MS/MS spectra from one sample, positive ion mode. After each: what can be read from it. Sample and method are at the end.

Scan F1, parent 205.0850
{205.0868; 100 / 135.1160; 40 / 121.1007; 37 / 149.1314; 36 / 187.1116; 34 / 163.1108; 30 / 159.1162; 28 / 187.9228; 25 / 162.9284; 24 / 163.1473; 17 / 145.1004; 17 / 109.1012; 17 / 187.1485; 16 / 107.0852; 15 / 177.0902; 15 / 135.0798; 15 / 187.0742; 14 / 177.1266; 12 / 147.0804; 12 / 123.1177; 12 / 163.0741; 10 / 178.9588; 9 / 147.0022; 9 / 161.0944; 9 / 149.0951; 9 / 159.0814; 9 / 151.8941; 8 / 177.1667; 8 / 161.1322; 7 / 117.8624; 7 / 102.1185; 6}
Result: Composition C12H13O3+; not identified further. Eluted at 1084 s.

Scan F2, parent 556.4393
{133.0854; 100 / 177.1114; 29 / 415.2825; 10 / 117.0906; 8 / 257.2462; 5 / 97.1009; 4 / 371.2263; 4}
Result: Likely Octaethylene glycol monododecyl ether, CCCCCCCCCCCCOCCOCCOCCOCCOCCOCCOCCOCCO or a close isomer (C28H58O9, [M+NH4]+). Likely class: Organooxygen compounds. Confidence 0.71. Eluted at 1087 s.
Assigned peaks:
  371.2263: C16H35O9+
  257.2462: C16H33O2+
  177.1114: C8H17O4+
  133.0854: C6H13O3+
  117.0906: C6H13O2+
  97.1009: C7H13+
Candidates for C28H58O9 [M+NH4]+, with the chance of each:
  Octaethylene glycol monododecyl ether, CCCCCCCCCCCCOCCOCCOCCOCCOCCOCCOCCOCCO: 0.71
  not listed: 0.29

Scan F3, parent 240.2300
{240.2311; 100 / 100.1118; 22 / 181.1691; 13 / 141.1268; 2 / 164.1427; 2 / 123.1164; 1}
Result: Ion formula probably C15H30NO+. Confidence 0.64. Eluted at 1108 s.
Assigned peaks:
  240.2311: C15H30NO+ precursor
  141.1268: C9H17O+ (C6H13N lost)
  123.1164: C9H15+
  100.1118: C6H14N+

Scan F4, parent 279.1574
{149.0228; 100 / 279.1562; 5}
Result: [M+H]+ of C16H22O4; a weak lead is Dibutyl phthalate, CCCCOC(=O)c1ccccc1C(=O)OCCCC or something close to it. Confidence 0.51. Eluted at 1111 s.
Assigned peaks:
  279.1562: C16H23O4+ precursor
  149.0228: C8H5O3+
Candidates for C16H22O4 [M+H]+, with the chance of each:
  Dibutyl phthalate, CCCCOC(=O)c1ccccc1C(=O)OCCCC: 0.51
  Diisobutyl phthalate, CC(C)COC(=O)c1ccccc1C(=O)OCC(C)C: 0.07
  MEHP, CCCCC(CC)COC(=O)c1ccccc1C(=O)O: 0.05
  not listed: 0.37

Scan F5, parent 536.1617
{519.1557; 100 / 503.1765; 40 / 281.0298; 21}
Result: Reads as siloxane background ion. This scan alone may not settle the call. Confidence 0.93. Eluted at 1120 s.

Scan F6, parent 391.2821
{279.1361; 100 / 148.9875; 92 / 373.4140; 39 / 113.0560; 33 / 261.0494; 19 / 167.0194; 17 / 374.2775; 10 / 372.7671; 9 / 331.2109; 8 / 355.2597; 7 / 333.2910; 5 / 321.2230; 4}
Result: Ion formula probably C22H40NaO4+. This scan alone may not settle the call. Some main peaks are unassigned, so the spectrum may be mixed. Eluted at 1123 s.

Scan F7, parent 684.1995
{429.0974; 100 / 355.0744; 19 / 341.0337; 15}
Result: Reads as siloxane background ion. This scan alone may not settle the call. Confidence 0.92. Eluted at 1124 s.

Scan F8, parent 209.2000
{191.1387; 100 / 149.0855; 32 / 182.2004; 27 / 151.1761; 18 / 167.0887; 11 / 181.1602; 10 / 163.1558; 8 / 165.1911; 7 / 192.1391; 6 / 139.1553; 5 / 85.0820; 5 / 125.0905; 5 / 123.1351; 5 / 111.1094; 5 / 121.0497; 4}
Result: Composition C13H25N2+; not identified further. This scan alone may not settle the call. Some main peaks are unassigned, so the spectrum may be mixed. Eluted at 1129 s.

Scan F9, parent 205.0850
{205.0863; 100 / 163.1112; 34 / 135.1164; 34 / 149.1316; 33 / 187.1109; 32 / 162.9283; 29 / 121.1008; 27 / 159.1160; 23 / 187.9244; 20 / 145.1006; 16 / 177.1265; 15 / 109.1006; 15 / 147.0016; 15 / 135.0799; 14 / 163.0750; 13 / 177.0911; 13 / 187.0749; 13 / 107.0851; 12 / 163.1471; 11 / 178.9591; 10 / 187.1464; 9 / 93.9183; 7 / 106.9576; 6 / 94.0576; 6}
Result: Ion formula probably C12H13O3+. Eluted at 1145 s.

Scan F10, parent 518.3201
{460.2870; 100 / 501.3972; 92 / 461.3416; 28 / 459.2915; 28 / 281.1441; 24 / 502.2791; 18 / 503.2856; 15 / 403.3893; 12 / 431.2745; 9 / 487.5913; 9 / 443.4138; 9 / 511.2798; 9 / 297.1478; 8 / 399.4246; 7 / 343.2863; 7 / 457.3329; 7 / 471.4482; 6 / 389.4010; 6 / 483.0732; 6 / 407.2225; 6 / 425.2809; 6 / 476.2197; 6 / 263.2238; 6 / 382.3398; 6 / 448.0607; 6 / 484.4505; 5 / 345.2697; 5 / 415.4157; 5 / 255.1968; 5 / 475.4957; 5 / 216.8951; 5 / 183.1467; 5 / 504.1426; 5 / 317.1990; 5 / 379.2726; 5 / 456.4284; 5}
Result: Ion formula probably C24H50NNaO7P+. This scan alone may not settle the call. Eluted at 1153 s.

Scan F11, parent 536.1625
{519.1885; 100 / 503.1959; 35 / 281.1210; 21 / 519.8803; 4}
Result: Reads as siloxane background ion. This scan alone may not settle the call. Confidence 0.93. Eluted at 1183 s.

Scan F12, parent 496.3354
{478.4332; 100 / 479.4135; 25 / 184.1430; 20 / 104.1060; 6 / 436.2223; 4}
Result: Composition C24H51NO7P+; not identified further. This scan alone may not settle the call. Some main peaks are unassigned, so the spectrum may be mixed. Eluted at 1203 s.

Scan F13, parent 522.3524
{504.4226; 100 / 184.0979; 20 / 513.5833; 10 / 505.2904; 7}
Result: Composition C26H53NO7P+; not identified further. This scan alone may not settle the call. Some main peaks are unassigned, so the spectrum may be mixed. Eluted at 1225 s.

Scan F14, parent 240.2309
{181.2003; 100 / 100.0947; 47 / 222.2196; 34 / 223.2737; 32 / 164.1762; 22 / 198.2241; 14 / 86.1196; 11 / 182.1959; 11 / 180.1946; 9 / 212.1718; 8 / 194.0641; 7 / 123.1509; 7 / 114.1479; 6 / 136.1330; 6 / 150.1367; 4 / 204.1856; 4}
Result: Ion formula probably C15H30NO+. This scan alone may not settle the call. Some main peaks are unassigned, so the spectrum may be mixed. Eluted at 1226 s.

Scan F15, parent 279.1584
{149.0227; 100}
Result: [M+H]+ of C16H22O4; a weak lead is Dibutyl phthalate, CCCCOC(=O)c1ccccc1C(=O)OCCCC or something close to it. Confidence 0.51. Eluted at 1233 s.
Assigned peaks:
  149.0227: C8H5O3+
Candidates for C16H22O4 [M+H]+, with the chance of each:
  Dibutyl phthalate, CCCCOC(=O)c1ccccc1C(=O)OCCCC: 0.51
  Diisobutyl phthalate, CC(C)COC(=O)c1ccccc1C(=O)OCC(C)C: 0.07
  MEHP, CCCCC(CC)COC(=O)c1ccccc1C(=O)O: 0.05
  not listed: 0.37

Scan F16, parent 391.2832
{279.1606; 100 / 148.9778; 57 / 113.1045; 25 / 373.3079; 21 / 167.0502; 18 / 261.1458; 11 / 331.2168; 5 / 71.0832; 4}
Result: Ion C24H39O4+, likely [M+H]+ of C24H38O4; structure open. This scan alone may not settle the call. Confidence 0.77. Eluted at 1244 s.
Assigned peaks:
  279.1606: C16H23O4+
  261.1458: C16H21O3+
  167.0502: C12H7O+

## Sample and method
Organism or sample type: Homo sapiens
Mass spectrometer: LTQ Orbitrap Velos
Time: 36 h
Material: primary lung fibroblasts
Treatment: icMERS-CoV infection
Method: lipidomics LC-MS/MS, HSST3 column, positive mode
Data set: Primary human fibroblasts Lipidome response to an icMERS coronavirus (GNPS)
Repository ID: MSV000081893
